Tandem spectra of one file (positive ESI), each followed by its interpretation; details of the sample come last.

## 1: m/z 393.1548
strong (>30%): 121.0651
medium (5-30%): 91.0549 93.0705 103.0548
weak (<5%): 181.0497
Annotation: Likely formula C20H24O8 ([M+H]+, ion C20H25O8+). Confidence 0.74. CE 27.5.
Assigned peaks: 91.0549: C7H7+; 93.0705: C7H9+; 103.0548: C8H7+; 121.0651: C8H9O+; 181.0497: C9H9O4+

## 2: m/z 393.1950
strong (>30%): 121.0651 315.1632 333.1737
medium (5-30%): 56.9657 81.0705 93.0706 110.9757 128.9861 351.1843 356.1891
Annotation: Neutral losses: C2H2O to 351.1843, C2H4O2 to 333.1737. Low-mass fragments fit 121.0651 C8H9O+, 93.0706 C7H9+, 81.0705 C6H9+. CE 27.5.

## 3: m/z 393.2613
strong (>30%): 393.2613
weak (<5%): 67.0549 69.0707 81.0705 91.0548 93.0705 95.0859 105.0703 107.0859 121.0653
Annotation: Tentative composition C21H38NaO5+. Confidence 0.51. CE 27.5.
Assigned peaks: 67.0549: C5H7+; 69.0707: C5H9+; 81.0705: C6H9+; 91.0548: C7H7+; 93.0705: C7H9+; 95.0859: C7H11+; 105.0703: C8H9+; 107.0859: C8H11+; 121.0653: C8H9O+; 393.2613: precursor

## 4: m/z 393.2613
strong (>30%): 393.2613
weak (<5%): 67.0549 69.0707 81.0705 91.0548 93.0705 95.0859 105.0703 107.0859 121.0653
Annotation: Tentative composition C21H38NaO5+. Confidence 0.51. CE 27.5.
Assigned peaks: 67.0549: C5H7+; 69.0707: C5H9+; 81.0705: C6H9+; 91.0548: C7H7+; 93.0705: C7H9+; 95.0859: C7H11+; 105.0703: C8H9+; 107.0859: C8H11+; 121.0653: C8H9O+; 393.2613: precursor

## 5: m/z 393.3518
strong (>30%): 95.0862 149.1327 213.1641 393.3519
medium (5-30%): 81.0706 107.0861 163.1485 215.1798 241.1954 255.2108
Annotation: Tentative composition C29H45+. Confidence 0.86. CE 27.5.
Assigned peaks: 81.0706: C6H9+; 95.0862: C7H11+; 107.0861: C8H11+; 149.1327: C11H17+; 163.1485: C12H19+; 213.1641: C16H21+; 215.1798: C16H23+; 241.1954: C18H25+; 255.2108: C19H27+; 393.3519: precursor

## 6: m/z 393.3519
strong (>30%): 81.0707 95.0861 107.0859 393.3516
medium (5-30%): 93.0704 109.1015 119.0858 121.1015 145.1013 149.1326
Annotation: Tentative composition C29H45+. Confidence 0.74. CE 27.5.
Assigned peaks: 81.0707: C6H9+; 93.0704: C7H9+; 95.0861: C7H11+; 107.0859: C8H11+; 109.1015: C8H13+; 119.0858: C9H11+; 121.1015: C9H13+; 145.1013: C11H13+; 149.1326: C11H17+; 393.3516: precursor

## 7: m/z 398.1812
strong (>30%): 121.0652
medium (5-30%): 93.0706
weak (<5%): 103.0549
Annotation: Likely formula C19H24O8 ([M+NH4]+, ion C19H28NO8+). Confidence 0.71. CE 27.5.
Assigned peaks: 93.0706: C7H9+; 103.0549: C8H7+; 121.0652: C8H9O+

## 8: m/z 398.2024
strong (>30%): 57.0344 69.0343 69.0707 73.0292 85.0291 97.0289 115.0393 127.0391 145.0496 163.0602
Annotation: [M+NH4]+ of C16H28O10; a weak lead is C=C(C)CCOC1OC(COC2OCC(O)C(O)C2O)C(O)C(O)C1O or something close to it. Likely class: Fatty Acyls. Confidence 0.52. CE 27.5.
Assigned peaks: 57.0344: C3H5O+; 69.0343: C4H5O+; 69.0707: C5H9+; 73.0292: C3H5O2+; 85.0291: C4H5O2+; 97.0289: C5H5O2+; 115.0393: C5H7O3+; 127.0391: C6H7O3+; 145.0496: C6H9O4+; 163.0602: C6H11O5+

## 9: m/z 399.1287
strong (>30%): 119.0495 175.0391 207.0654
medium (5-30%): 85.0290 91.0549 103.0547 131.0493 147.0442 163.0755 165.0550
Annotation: [M+H]+ of C18H22O10; a weak lead is 3-O-sinapoylquinic acid, COc1cc(C=CC(=O)OC2CC(O)(C(=O)O)CC(O)C2O)cc(OC)c1O or something close to it. Confidence 0.50. CE 27.5.
Structure candidates for C18H22O10 [M+H]+, most likely first: 3-O-sinapoylquinic acid, COc1cc(C=CC(=O)OC2CC(O)(C(=O)O)CC(O)C2O)cc(OC)c1O, p=13%; 4-Sinapoylquinic acid, COc1cc(C=CC(=O)OC2C(O)CC(O)(C(=O)O)CC2O)cc(OC)c1O, p=4%; not listed, p=83%
Assigned peaks: 85.0290: C4H5O2+; 91.0549: C7H7+; 103.0547: C8H7+; 119.0495: C8H7O+; 131.0493: C9H7O+; 147.0442: C9H7O2+; 163.0755: C10H11O2+; 165.0550: C9H9O3+; 175.0391: C10H7O3+; 207.0654: C11H11O4+

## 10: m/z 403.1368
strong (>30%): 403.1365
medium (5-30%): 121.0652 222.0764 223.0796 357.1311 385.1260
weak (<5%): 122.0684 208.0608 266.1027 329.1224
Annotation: Likely formula C19H24O8 ([M+Na]+, ion C19H24NaO8+). CE 27.5.

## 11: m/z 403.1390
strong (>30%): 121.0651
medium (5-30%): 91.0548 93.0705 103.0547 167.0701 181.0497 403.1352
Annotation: Tentative composition C21H23O8+. Confidence 0.78. CE 27.5.
Assigned peaks: 91.0548: C7H7+; 93.0705: C7H9+; 103.0547: C8H7+; 121.0651: C8H9O+; 167.0701: C9H11O3+; 181.0497: C9H9O4+; 403.1352: precursor

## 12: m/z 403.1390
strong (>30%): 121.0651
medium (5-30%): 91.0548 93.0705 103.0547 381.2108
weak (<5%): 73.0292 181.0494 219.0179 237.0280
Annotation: Tentative composition C21H23O8+. Confidence 0.78. CE 27.5.
Assigned peaks: 73.0292: C3H5O2+; 91.0548: C7H7+; 93.0705: C7H9+; 103.0547: C8H7+; 121.0651: C8H9O+; 181.0494: C9H9O4+

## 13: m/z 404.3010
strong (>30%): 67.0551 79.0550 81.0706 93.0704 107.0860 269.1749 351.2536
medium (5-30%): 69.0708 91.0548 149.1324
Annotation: Likely formula C21H38O6 ([M+NH4]+, ion C21H42NO6+). Confidence 0.95. CE 27.5.
Assigned peaks: 67.0551: C5H7+; 69.0708: C5H9+; 79.0550: C6H7+; 81.0706: C6H9+; 91.0548: C7H7+; 93.0704: C7H9+; 107.0860: C8H11+; 149.1324: C11H17+; 351.2536: C21H35O4+ (loss of 2 H2O + NH3)

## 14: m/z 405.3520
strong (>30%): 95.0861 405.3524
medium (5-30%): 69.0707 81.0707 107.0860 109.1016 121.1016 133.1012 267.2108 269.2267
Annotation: Low-mass fragments fit 133.1012 C10H13+, 121.1016 C9H13+, 109.1016 C8H13+, 107.0860 C8H11+, 95.0861 C7H11+. CE 27.5.

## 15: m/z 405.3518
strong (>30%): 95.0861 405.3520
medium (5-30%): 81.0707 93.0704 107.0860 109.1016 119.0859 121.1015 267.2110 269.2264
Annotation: Low-mass fragments fit 121.1015 C9H13+, 119.0859 C9H11+, 109.1016 C8H13+, 107.0860 C8H11+, 95.0861 C7H11+, 93.0704 C7H9+. CE 27.5.

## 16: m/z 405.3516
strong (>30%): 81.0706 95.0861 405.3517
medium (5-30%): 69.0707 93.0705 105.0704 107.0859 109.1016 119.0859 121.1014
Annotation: Tentative formulas, best first: C30H45+ (86% of fragment height). Assuming C30H45+: assigned ions: 121.1014 C9H13+, 119.0859 C9H11+, 109.1016 C8H13+, 107.0859 C8H11+, 105.0704 C8H9+, 95.0861 C7H11+, 93.0705 C7H9+, 81.0706 C6H9+, 69.0707 C5H9+. CE 27.5.

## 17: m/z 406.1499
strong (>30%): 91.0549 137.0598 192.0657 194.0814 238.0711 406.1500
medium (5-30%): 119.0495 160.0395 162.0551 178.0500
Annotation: Likely formula C20H23NO8 ([M+H]+, ion C20H24NO8+). Likely class: Phenols. Confidence 0.85. CE 27.5.
Assigned peaks: 91.0549: C7H7+; 119.0495: C8H7O+; 137.0598: C8H9O2+; 160.0395: C9H6NO2+; 162.0551: C9H8NO2+; 178.0500: C9H8NO3+; 192.0657: C10H10NO3+; 194.0814: C10H12NO3+; 238.0711: C11H12NO5+; 406.1500: precursor

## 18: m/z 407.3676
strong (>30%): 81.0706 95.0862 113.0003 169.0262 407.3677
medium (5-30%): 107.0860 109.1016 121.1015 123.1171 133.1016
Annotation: Ion formula C30H47+; adduct and structure open. Confidence 0.97. CE 27.5.
Assigned peaks: 81.0706: C6H9+; 95.0862: C7H11+; 107.0860: C8H11+; 109.1016: C8H13+; 121.1015: C9H13+; 123.1171: C9H15+; 133.1016: C10H13+; 407.3677: precursor

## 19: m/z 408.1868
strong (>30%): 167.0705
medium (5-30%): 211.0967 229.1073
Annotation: [M+NH4]+ of C17H26O10; a weak lead is COc1cc(CC(O)CO)cc(OC)c1OC1OC(CO)C(O)C(O)C1O or something close to it. Confidence 0.52. CE 27.5.
Structure candidates for C17H26O10 [M+NH4]+, most likely first: COc1cc(CC(O)CO)cc(OC)c1OC1OC(CO)C(O)C(O)C1O, p=52%; Todatriol glucoside, COc1cc(CC(O)COC2OC(CO)C(O)C(O)C2O)cc(O)c1OC, p=10%; COc1cc(CC(O)COC2OC(CO)C(O)C(O)C2O)cc(OC)c1O, p=6%; not listed, p=32%
Assigned peaks: 167.0705: C9H11O3+; 211.0967: C11H15O4+; 229.1073: C11H17O5+

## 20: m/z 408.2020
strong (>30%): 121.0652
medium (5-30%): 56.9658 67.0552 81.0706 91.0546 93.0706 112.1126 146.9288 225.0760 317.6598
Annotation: Tentative composition C21H30NO7+. Confidence 0.79. CE 27.5.
Assigned peaks: 67.0552: C5H7+; 81.0706: C6H9+; 91.0546: C7H7+; 93.0706: C7H9+; 112.1126: C7H14N+; 121.0652: C8H9O+; 225.0760: C11H13O5+

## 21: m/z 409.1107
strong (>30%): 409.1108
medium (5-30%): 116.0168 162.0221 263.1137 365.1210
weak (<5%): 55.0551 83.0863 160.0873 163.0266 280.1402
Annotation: Neutral losses: CO2 to 365.1210. Low-mass fragments fit 160.0873 C9H10N3+. CE 27.5.

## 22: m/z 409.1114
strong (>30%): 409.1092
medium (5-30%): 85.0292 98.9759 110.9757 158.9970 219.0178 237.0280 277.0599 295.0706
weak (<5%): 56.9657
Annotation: Likely calcium adduct ion: CaC11H26N2O10Na+. Confidence 0.60. CE 27.5.

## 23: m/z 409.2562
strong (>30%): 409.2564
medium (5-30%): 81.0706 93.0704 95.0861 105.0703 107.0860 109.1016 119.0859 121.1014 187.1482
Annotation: Low-mass fragments fit 121.1014 C9H13+, 119.0859 C9H11+, 109.1016 C8H13+, 107.0860 C8H11+, 105.0703 C8H9+, 95.0861 C7H11+, 93.0704 C7H9+, 81.0706 C6H9+. Tentative formulas, best first: C21H36F3O4+ (96% of fragment height); C21H38NaO6+ (96% of fragment height). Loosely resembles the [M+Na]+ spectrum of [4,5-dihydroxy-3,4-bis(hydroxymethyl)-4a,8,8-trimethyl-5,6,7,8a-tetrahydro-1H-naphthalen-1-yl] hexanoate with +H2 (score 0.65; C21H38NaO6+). CE 27.5.

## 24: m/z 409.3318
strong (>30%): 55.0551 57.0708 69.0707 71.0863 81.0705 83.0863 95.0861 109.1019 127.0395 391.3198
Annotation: Low-mass fragments fit 127.0395 C6H7O3+, 109.1019 C8H13+, 95.0861 C7H11+, 83.0863 C6H11+, 81.0705 C6H9+, 71.0863 C5H11+. CE 27.5.

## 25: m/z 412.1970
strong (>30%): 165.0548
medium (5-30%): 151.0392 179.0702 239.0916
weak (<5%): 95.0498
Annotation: Tentative composition C20H30NO8+. Confidence 0.51. CE 27.5.
Assigned peaks: 95.0498: C6H7O+; 151.0392: C8H7O3+; 165.0548: C9H9O3+; 179.0702: C10H11O3+; 239.0916: C12H15O5+

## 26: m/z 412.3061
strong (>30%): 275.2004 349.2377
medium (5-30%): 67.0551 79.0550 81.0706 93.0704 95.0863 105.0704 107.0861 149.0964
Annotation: Likely formula C23H38O5 ([M+NH4]+, ion C23H42NO5+). Confidence 0.77. CE 27.5.
Assigned peaks: 67.0551: C5H7+; 79.0550: C6H7+; 81.0706: C6H9+; 93.0704: C7H9+; 95.0863: C7H11+; 105.0704: C8H9+; 107.0861: C8H11+; 149.0964: C10H13O+; 349.2377: C21H33O4+ (loss of C2H9NO)

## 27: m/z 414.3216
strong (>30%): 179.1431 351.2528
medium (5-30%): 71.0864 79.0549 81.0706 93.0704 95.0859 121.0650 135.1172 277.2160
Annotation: Likely formula C23H40O5 ([M+NH4]+, ion C23H44NO5+). Confidence 0.84. CE 27.5.
Assigned peaks: 71.0864: C5H11+; 79.0549: C6H7+; 81.0706: C6H9+; 93.0704: C7H9+; 95.0859: C7H11+; 121.0650: C8H9O+; 135.1172: C10H15+; 179.1431: C12H19O+; 351.2528: C21H35O4+ (loss of C2H9NO)

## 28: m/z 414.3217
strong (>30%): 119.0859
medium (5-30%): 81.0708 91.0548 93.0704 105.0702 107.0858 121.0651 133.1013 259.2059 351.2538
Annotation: Likely formula C23H40O5 ([M+NH4]+, ion C23H44NO5+). Confidence 0.90. CE 27.5.
Assigned peaks: 81.0708: C6H9+; 91.0548: C7H7+; 93.0704: C7H9+; 105.0702: C8H9+; 107.0858: C8H11+; 119.0859: C9H11+; 121.0651: C8H9O+; 133.1013: C10H13+; 351.2538: C21H35O4+ (loss of C2H9NO)

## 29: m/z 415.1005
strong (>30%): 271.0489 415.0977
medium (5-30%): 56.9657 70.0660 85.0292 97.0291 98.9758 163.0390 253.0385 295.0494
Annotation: Low-mass fragments fit 97.0291 C5H5O2+. CE 27.5.

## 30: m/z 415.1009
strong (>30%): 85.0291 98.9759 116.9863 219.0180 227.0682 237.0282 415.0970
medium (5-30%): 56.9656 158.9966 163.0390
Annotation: Likely calcium adduct ion: CaC12H25NO12+. Confidence 0.56. CE 27.5.

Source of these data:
Study organism: Osmanthus fragrans
Instrument: Q Exactive
Data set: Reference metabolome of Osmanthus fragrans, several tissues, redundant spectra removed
